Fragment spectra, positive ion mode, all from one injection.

{"spectrum": 1, "pepmass": 356.2784, "charge": "1+", "mz": [95.0851, 95.9537, 100.0501, 100.1120, 109.1010, 121.0647, 132.1017, 133.0856, 139.0755, 146.0561, 146.1180, 147.0811, 156.0397, 165.0909, 183.1017, 209.1154, 227.1276, 266.9984, 267.9992, 285.0108, 286.0098, 305.1887, 320.2559], "intensity": [0.02, 0.02, 0.05, 0.05, 0.03, 0.35, 0.02, 0.19, 0.05, 0.20, 0.02, 0.03, 0.02, 0.57, 0.02, 0.03, 1.00, 0.05, 0.15, 0.06, 0.12, 0.02, 0.09], "ann": ["", "", "", "", "", "C8H9O+", "", "", "C8H11O2+", "", "", "", "", "C10H13O2+", "", "", "C12H19O4+", "", "", "", "", "", ""]}
ID: Tentatively CC(C)(C)CC(C)(C)c1ccc(OCCOCCOCCO)cc1 (C20H34O4, [M+NH4]+). tR 384 s.
Chance of each structure for C20H34O4 [M+NH4]+: CC(C)(C)CC(C)(C)c1ccc(OCCOCCOCCO)cc1 0.69; CCCCCC(C)(C)c1ccc(OCCOCCOCCO)cc1 0.03; not listed 0.28

{"spectrum": 2, "pepmass": 634.4513, "charge": "1+", "mz": [117.0907, 121.0646, 131.0702, 133.0857, 135.0803, 147.0803, 149.0959, 163.1116, 165.0909, 167.1068, 175.0963, 177.1119, 191.1064, 193.1219, 209.1171, 211.1329, 221.1386, 235.1321, 245.1890, 247.2054, 261.2217, 273.2211, 289.2519, 291.2316, 317.2468, 335.2574, 491.2833, 617.4216], "intensity": [0.01, 0.22, 0.06, 1.00, 0.02, 0.14, 0.06, 0.04, 0.27, 0.04, 0.04, 0.24, 0.06, 0.04, 0.11, 0.03, 0.03, 0.02, 0.02, 0.57, 0.02, 0.08, 0.03, 0.87, 0.02, 0.05, 0.03, 0.02], "ann": ["", "C8H9O+", "C6H11O3+", "C6H13O3+", "", "C10H11O+", "C10H13O+", "C11H15O+", "C10H13O2+", "", "", "C8H17O4+", "C12H15O2+", "", "C12H17O3+", "", "", "", "", "C17H27O+", "", "C19H29O+", "", "C19H31O2+", "", "C21H35O3+", "", ""]}
ID: Tentatively Nonoxynol-9, CCCCCCCCCc1ccc(OCCOCCOCCOCCOCCOCCOCCOCCOCCO)cc1 (C33H60O10, [M+NH4]+). Likely class: Phenol ethers. tR 387 s.
Chance of each structure for C33H60O10 [M+NH4]+: Nonoxynol-9, CCCCCCCCCc1ccc(OCCOCCOCCOCCOCCOCCOCCOCCOCCO)cc1 0.52; CCC(C)CCC(CC)c1ccc(OCCOCCOCCOCCOCCOCCOCCOCCOCCO)cc1 0.07; CCC(C)CC(C)(CC)c1ccc(OCCOCCOCCOCCOCCOCCOCCOCCOCCO)cc1 0.06; CCCCCCC(C)(C)c1ccc(OCCOCCOCCOCCOCCOCCOCCOCCOCCO)cc1 0.05; not listed 0.30

{"spectrum": 3, "pepmass": 590.4247, "charge": "1+", "mz": [121.0647, 131.0703, 133.0858, 135.0804, 147.0804, 149.0961, 163.1118, 165.0910, 167.1067, 175.0965, 177.1120, 191.1065, 193.1218, 209.1171, 211.1332, 221.1387, 232.1107, 235.1331, 247.2056, 273.2214, 289.2524, 291.2318, 315.1801, 317.2479, 335.2578, 398.2671, 447.2582, 573.3990], "intensity": [0.28, 0.05, 1.00, 0.02, 0.13, 0.07, 0.05, 0.35, 0.04, 0.02, 0.25, 0.06, 0.02, 0.16, 0.03, 0.04, 0.02, 0.02, 0.58, 0.07, 0.03, 0.91, 0.02, 0.02, 0.06, 0.02, 0.07, 0.03], "ann": ["C8H9O+", "C6H11O3+", "", "", "C10H11O+", "C10H13O+", "C11H15O+", "C10H13O2+", "", "", "", "C12H15O2+", "", "C12H17O3+", "", "", "", "", "C17H27O+", "C19H29O+", "", "C19H31O2+", "", "", "", "", "C22H39O9+", ""]}
ID: [M+NH4]+ of C31H56O9; a weak lead is CCCCCCCCCc1ccc(OCCOCCOCCOCCOCCOCCOCCOCCO)cc1 or something close to it. tR 393 s.
Chance of each structure for C31H56O9 [M+NH4]+: CCCCCCCCCc1ccc(OCCOCCOCCOCCOCCOCCOCCOCCO)cc1 0.32; CCCCCCC(C)(C)c1ccc(OCCOCCOCCOCCOCCOCCOCCOCCO)cc1 0.06; CCC(C)CCC(CC)c1ccc(OCCOCCOCCOCCOCCOCCOCCOCCO)cc1 0.04; CCCCC(CCCC)c1ccc(OCCOCCOCCOCCOCCOCCOCCOCCO)cc1 0.04; CCCCCC(C)(CC)c1ccc(OCCOCCOCCOCCOCCOCCOCCOCCO)cc1 0.03; not listed 0.51

{"spectrum": 4, "pepmass": 546.3984, "charge": "1+", "mz": [121.0646, 131.0703, 133.0858, 147.0804, 149.0959, 163.1118, 165.0910, 167.1068, 177.1120, 184.0734, 191.1065, 193.1224, 209.1171, 211.1327, 221.1389, 235.1333, 247.2056, 253.1434, 271.1544, 273.2214, 289.2527, 291.2318, 315.1798, 335.2578, 359.2063, 403.2323, 529.3738, 546.4058], "intensity": [0.36, 0.04, 1.00, 0.16, 0.07, 0.04, 0.51, 0.03, 0.25, 0.05, 0.05, 0.03, 0.24, 0.02, 0.04, 0.02, 0.58, 0.02, 0.02, 0.06, 0.02, 0.91, 0.05, 0.07, 0.04, 0.18, 0.06, 0.02], "ann": ["C8H9O+", "", "", "C10H11O+", "C10H13O+", "C11H15O+", "C10H13O2+", "", "", "", "C12H15O2+", "", "C12H17O3+", "", "", "", "C17H27O+", "", "", "C19H29O+", "", "C19H31O2+", "C16H27O6+", "", "C18H31O7+", "C20H35O8+", "C29H53O8+", "C29H56NO8+ precursor"]}
ID: [M+NH4]+ of C29H52O8; a weak lead is CCCCCCCCCc1ccc(OCCOCCOCCOCCOCCOCCOCCO)cc1 or something close to it. tR 396 s.
Chance of each structure for C29H52O8 [M+NH4]+: CCCCCCCCCc1ccc(OCCOCCOCCOCCOCCOCCOCCO)cc1 0.21; CCCCCCC(C)(C)c1ccc(OCCOCCOCCOCCOCCOCCOCCO)cc1 0.17; not listed 0.62

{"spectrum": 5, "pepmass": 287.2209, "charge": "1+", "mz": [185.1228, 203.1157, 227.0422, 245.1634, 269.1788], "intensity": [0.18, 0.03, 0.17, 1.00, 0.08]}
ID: The ion is C16H31O4+. This scan alone may not settle the call. Some main peaks are unassigned, so the spectrum may be mixed. tR 405 s.

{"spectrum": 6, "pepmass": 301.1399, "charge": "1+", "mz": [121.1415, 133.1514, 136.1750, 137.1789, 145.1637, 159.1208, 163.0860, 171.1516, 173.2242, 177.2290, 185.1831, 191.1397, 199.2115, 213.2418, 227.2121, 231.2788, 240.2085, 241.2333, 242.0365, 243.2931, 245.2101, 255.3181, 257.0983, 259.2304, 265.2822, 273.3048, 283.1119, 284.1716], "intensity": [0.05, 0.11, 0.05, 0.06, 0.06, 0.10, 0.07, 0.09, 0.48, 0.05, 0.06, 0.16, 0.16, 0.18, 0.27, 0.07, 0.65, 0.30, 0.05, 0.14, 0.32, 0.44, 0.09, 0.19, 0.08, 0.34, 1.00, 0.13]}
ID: The ion is C16H22NaO4+. Another ion of the same compound would help confirm this. tR 405 s.

{"spectrum": 7, "pepmass": 502.3727, "charge": "1+", "mz": [93.0696, 119.0490, 121.0646, 131.0707, 133.0858, 135.0806, 147.0804, 149.0958, 163.1118, 165.0909, 167.1069, 177.1118, 191.1063, 193.1212, 209.1170, 221.1389, 227.1277, 247.2055, 253.1431, 271.1536, 273.2206, 291.2316, 292.1689, 315.1799, 335.2575, 359.2059, 361.2735, 485.3473], "intensity": [0.02, 0.02, 0.57, 0.02, 1.00, 0.02, 0.14, 0.05, 0.03, 0.74, 0.02, 0.26, 0.03, 0.02, 0.28, 0.02, 0.02, 0.51, 0.02, 0.10, 0.04, 0.81, 0.03, 0.08, 0.05, 0.44, 0.10, 0.08], "ann": ["", "", "C8H9O+", "", "", "", "C10H11O+", "C10H13O+", "", "C10H13O2+", "", "", "", "", "C12H17O3+", "", "", "C17H27O+", "", "C14H23O5+", "", "", "", "C16H27O6+", "", "C18H31O7+", "", "C27H49O7+"]}
ID: [M+NH4]+ of C27H48O7; a weak lead is CCCCCCCCCc1ccc(OCCOCCOCCOCCOCCOCCO)cc1 or something close to it. Likely class: Benzene and substituted derivatives. tR 406 s.
Chance of each structure for C27H48O7 [M+NH4]+: CCCCCCCCCc1ccc(OCCOCCOCCOCCOCCOCCO)cc1 0.37; CCCCCCC(C)(C)c1ccc(OCCOCCOCCOCCOCCOCCO)cc1 0.29; CCC(C)CCC(CC)c1ccc(OCCOCCOCCOCCOCCOCCO)cc1 0.04; not listed 0.30

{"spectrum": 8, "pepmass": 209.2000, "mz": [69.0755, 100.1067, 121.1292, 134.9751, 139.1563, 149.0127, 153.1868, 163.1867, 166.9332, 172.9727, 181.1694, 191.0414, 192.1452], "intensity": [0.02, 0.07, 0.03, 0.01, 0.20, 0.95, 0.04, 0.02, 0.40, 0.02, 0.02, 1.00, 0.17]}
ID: Reads as siloxane background ion. This scan alone may not settle the call. tR 420 s.

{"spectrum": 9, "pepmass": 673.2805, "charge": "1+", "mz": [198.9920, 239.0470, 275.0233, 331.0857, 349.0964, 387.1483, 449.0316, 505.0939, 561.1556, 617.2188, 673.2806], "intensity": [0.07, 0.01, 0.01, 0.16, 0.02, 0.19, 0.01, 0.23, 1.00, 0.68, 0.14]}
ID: Mass differences fit C4H8 to 617.2188. Ranked ion formulas (unconfirmed): C33H46NaO13+ (93% of fragment height). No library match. tR 421 s.

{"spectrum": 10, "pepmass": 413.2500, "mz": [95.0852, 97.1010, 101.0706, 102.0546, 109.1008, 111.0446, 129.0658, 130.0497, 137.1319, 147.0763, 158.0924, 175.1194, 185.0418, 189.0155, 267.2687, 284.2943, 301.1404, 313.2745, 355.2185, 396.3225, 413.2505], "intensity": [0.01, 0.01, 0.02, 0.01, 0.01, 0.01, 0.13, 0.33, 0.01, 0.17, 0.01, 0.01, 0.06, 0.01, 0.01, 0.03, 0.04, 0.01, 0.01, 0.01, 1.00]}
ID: By mass alone: 147.0763 C5H11N2O3+, 130.0497 C5H8NO3+, 129.0658 C5H9N2O2+, 101.0706 C4H9N2O+. Formula: undetermined. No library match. tR 424 s.

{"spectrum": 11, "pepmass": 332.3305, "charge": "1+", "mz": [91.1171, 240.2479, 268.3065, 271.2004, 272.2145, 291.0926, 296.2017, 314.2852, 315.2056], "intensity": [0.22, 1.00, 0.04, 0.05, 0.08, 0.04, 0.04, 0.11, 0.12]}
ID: Best ion formula, uncertain: C23H42N+. tR 432 s.

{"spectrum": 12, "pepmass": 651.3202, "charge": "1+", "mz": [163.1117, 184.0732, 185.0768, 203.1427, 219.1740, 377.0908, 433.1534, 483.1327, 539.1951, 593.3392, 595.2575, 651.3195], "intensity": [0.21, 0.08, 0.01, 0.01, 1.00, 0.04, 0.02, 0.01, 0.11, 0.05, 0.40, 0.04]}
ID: Mass differences fit C4H8 to 595.2575. By mass alone: 163.1117 C11H15O+. Formula: undetermined. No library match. tR 433 s.

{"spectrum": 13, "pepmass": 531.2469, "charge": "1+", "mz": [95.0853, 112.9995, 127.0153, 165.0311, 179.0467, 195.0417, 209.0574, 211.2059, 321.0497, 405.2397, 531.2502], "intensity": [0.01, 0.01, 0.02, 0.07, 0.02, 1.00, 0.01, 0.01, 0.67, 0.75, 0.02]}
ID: Ranked ion formulas (unconfirmed): C22H45O10P2+ (100% of fragment height); C27H41NaO7P+ (100% of fragment height). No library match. tR 438 s.

{"spectrum": 14, "pepmass": 410.2561, "charge": "1+", "mz": [102.9846, 107.9668, 120.0247, 120.9953, 135.0110, 157.1331, 193.0164, 207.0320, 225.0429, 232.2729, 268.2629, 293.9559, 350.3054, 351.1296, 369.1407, 374.3013], "intensity": [0.36, 0.02, 0.02, 0.38, 1.00, 0.04, 0.09, 0.08, 0.04, 0.01, 0.08, 0.01, 0.03, 0.05, 0.05, 0.06], "ann": ["C3H3O2S+", "", "", "C3H5O3S+", "C4H7O3S+", "", "C6H9O5S+", "C7H11O5S+", "", "", "C17H34NO+", "", "", "", "", ""]}
ID: Best ion formula, uncertain: C19H40NO6S+. tR 445 s.
Chance of each structure for C19H36O6S [M+NH4]+: CCCCCCCCCCCCOC(=O)CCS(=O)(=O)CCC(=O)OC (in silico) 0.15; not listed 0.85

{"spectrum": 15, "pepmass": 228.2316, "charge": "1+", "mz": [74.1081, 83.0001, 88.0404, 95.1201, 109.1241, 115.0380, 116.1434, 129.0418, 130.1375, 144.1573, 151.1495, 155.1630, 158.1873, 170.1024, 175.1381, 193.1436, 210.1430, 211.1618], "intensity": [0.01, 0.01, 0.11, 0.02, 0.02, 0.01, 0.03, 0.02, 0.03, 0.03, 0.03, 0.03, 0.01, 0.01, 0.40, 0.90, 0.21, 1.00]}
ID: The ion is C14H30NO+. This scan alone may not settle the call. Some main peaks are unassigned, so the spectrum may be mixed. tR 447 s.

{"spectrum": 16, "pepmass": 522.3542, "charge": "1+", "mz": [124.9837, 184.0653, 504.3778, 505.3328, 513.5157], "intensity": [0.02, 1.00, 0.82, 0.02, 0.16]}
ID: Best ion formula, uncertain: C26H53NO7P+. tR 449 s.

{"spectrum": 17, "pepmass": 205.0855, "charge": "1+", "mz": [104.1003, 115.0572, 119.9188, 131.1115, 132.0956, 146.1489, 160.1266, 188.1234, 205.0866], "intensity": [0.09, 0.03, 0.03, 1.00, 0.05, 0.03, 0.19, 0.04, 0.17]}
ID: Best ion formula, uncertain: C12H13O3+. This scan alone may not settle the call. Some main peaks are unassigned, so the spectrum may be mixed. tR 464 s.

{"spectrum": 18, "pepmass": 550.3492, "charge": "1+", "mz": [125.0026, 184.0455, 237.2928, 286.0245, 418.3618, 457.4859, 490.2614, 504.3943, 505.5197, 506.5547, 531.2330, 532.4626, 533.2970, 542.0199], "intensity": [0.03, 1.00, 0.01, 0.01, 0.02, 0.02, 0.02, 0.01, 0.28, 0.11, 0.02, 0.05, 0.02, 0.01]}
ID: Best ion formula, uncertain: C27H53NO8P+. tR 466 s.

{"spectrum": 19, "pepmass": 654.3306, "charge": "1+", "mz": [174.0313, 181.0257, 184.0732, 227.0467, 230.0937, 282.1247, 283.1088, 313.1195, 338.1874, 339.1720, 368.1982, 369.1820, 393.0853, 448.1650, 525.1797, 542.2062, 581.2424, 598.2689, 637.3047, 654.3304], "intensity": [0.02, 0.13, 0.15, 0.02, 0.08, 0.02, 0.08, 0.19, 0.03, 0.03, 0.05, 0.91, 0.01, 0.01, 0.05, 0.29, 0.22, 1.00, 0.52, 0.97], "ann": ["", "C5H10O5P+", "C5H15NO4P+", "", "C10H17NO3P+", "", "C14H20O4P+", "C15H22O5P+", "", "", "C19H31NO4P+", "C19H30O5P+", "", "", "C25H35O8P2+", "C25H38NO8P2+", "C29H43O8P2+", "C29H46NO8P2+", "C33H51O8P2+", "C33H54NO8P2+ precursor"]}
ID: Best ion formula, uncertain: C33H54NO8P2+. This scan alone may not settle the call. tR 469 s.

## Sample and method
Mass spectrometer: LTQ Velos ETD
Study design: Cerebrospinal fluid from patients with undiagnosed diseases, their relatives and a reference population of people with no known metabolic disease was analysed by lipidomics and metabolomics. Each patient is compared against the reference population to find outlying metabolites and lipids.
Method: LC-MS/MS lipidomics, positive mode
Run type: pooled QC
Data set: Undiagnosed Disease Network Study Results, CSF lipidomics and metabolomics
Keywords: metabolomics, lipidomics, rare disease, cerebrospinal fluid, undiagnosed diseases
